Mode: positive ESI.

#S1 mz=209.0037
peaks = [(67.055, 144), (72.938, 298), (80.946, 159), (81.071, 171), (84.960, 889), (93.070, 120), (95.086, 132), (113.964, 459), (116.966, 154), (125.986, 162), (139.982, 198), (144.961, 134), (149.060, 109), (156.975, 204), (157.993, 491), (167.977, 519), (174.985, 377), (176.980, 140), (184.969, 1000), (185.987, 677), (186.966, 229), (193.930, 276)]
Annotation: Reads as inorganic or metal-containing ion. Estimated probability 0.80. Eluted at 395 s.

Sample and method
Instrument: Q Exactive
Sample: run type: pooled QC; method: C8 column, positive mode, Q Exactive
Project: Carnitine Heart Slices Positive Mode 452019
